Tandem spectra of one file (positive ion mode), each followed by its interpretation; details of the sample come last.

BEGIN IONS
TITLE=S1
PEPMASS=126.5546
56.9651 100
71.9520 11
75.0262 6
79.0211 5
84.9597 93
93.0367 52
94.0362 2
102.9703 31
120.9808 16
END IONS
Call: Likely inorganic or metal-containing ion. (p = 0.80). It comes off at 40 s.

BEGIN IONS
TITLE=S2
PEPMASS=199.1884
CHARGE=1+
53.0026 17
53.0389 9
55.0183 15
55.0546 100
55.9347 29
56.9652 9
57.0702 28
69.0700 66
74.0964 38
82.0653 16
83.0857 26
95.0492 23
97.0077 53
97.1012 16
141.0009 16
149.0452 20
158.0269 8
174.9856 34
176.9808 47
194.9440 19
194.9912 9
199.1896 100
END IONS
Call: Fragments with one fitting formula: 74.0964 C4H12N+. It comes off at 40 s.

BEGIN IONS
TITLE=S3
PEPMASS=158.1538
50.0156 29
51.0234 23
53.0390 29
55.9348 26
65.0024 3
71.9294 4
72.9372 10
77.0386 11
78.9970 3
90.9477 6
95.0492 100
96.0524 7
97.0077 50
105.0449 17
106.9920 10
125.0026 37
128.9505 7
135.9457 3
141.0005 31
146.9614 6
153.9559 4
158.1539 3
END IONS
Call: Tentative composition C9H20NO+. This spectrum alone may not be enough to confirm it. Much of the strong signal is not assigned to this ion. It comes off at 41 s.

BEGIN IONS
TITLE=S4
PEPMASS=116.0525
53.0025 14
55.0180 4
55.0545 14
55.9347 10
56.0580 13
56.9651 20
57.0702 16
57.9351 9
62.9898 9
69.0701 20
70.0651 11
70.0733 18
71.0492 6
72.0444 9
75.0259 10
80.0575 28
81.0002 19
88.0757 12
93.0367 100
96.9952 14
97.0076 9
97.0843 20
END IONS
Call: Tentative composition C5H10NS+. This spectrum alone may not be enough to confirm it. It comes off at 41 s.

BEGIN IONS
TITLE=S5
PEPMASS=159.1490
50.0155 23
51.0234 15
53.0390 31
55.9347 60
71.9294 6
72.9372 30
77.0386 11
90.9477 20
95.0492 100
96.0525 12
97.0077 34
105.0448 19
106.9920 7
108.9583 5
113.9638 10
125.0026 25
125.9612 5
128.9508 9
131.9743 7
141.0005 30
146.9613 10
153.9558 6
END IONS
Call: Tentative composition C8H19N2O+. Much of the strong signal is not assigned to this ion. It comes off at 41 s.

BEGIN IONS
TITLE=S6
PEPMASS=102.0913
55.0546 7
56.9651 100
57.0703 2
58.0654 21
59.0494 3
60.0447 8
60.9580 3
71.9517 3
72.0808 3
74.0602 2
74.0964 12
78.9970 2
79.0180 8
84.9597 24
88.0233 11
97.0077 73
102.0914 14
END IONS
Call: Composition C5H12NO+; not identified further. Much of the strong signal is not assigned to this ion. It comes off at 41 s.

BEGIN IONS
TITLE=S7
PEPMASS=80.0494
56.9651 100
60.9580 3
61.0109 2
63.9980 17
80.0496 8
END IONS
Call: Composition C5H6N+; not identified further. May be an in-source fragment. Much of the strong signal is not assigned to this ion. It comes off at 42 s.

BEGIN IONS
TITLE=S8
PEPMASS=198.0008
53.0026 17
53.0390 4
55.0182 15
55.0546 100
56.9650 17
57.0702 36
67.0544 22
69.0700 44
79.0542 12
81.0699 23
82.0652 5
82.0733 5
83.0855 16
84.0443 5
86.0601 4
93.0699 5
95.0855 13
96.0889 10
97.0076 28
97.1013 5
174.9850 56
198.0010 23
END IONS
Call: Unknown. It comes off at 42 s.

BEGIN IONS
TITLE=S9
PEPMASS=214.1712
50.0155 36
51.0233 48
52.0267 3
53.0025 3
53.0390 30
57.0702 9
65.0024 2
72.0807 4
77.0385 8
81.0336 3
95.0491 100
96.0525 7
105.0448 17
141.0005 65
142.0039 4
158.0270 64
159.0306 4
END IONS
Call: Unassigned. It comes off at 43 s.

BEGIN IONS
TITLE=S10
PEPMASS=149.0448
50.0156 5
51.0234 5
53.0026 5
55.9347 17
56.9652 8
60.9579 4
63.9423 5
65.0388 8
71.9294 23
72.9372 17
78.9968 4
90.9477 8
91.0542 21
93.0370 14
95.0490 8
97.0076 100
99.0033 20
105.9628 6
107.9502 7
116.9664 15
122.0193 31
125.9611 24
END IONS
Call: Unknown. It comes off at 43 s.

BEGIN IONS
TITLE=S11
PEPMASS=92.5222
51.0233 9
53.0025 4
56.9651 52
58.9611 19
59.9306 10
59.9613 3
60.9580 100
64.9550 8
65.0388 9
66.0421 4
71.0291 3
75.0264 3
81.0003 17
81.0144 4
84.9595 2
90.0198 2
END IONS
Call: Unknown. It comes off at 44 s.

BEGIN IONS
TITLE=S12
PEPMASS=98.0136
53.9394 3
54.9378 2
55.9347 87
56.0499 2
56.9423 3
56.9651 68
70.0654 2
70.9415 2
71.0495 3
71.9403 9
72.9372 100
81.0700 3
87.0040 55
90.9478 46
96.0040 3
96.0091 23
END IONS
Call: Likely inorganic or metal-containing ion. (p = 0.80). It comes off at 44 s.

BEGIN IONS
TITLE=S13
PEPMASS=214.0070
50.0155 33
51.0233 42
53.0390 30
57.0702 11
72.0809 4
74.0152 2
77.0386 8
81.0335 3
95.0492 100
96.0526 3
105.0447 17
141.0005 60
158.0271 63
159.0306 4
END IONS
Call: No confident match or formula. It comes off at 44 s.

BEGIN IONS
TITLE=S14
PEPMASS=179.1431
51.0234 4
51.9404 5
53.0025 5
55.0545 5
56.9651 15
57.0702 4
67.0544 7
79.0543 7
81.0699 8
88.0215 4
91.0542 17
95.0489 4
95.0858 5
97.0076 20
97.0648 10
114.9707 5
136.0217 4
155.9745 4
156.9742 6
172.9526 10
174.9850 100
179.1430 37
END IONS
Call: Tentative composition C12H19O+. Much of the strong signal is not assigned to this ion. It comes off at 45 s.

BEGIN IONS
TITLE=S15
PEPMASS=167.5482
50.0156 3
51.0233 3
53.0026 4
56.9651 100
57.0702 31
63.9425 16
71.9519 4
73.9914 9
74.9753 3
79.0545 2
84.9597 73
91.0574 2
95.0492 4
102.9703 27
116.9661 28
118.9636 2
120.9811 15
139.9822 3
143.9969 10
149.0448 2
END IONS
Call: Likely inorganic or metal-containing ion. (p = 0.80). It comes off at 45 s.

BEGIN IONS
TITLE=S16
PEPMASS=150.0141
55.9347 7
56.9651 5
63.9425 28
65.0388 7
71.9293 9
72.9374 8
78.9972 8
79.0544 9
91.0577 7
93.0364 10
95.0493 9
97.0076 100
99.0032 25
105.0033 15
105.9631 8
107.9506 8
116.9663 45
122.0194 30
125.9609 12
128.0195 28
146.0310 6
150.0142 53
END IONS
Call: Neutral losses: CO to 122.0194. It comes off at 46 s.

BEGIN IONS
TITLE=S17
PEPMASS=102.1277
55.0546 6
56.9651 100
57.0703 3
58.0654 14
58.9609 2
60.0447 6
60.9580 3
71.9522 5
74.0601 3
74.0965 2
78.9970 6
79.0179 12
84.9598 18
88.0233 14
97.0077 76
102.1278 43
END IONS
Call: Tentative composition C6H16N+. Much of the strong signal is not assigned to this ion. It comes off at 46 s.

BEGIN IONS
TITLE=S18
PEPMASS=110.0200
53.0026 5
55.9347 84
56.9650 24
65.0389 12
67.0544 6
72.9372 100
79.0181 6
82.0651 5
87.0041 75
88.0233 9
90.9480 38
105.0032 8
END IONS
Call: Likely inorganic or metal-containing ion. (p = 0.80). It comes off at 48 s.

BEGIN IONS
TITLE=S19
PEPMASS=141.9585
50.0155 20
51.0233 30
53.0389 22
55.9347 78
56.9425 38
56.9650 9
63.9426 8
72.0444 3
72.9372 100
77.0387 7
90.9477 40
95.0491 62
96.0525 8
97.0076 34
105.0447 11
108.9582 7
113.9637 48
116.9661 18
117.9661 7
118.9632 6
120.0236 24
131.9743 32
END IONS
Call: Probably not a sample metabolite as such: iron adduct ion, FeC3H4NO2+. (p = 0.97). It comes off at 49 s.

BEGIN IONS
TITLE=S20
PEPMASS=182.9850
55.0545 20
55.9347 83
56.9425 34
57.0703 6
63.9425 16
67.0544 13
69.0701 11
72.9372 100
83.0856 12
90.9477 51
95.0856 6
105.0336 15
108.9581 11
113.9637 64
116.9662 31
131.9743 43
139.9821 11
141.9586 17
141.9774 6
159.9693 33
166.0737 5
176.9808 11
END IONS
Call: Likely inorganic or metal-containing ion. (p = 0.80). It comes off at 50 s.

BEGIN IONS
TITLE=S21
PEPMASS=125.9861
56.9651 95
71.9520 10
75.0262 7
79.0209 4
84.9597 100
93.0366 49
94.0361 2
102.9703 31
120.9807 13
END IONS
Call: Likely inorganic or metal-containing ion. (p = 0.80). It comes off at 51 s.

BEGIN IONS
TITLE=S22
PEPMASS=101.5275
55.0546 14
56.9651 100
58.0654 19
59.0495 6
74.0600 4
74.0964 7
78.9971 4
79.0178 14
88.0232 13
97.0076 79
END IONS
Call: Unassigned. It comes off at 51 s.

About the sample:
Source: Homo sapiens
Instrument: Q Exactive
Clinical group: first episode psychosis
Method: 10 uL injection
Material: plasma
Title: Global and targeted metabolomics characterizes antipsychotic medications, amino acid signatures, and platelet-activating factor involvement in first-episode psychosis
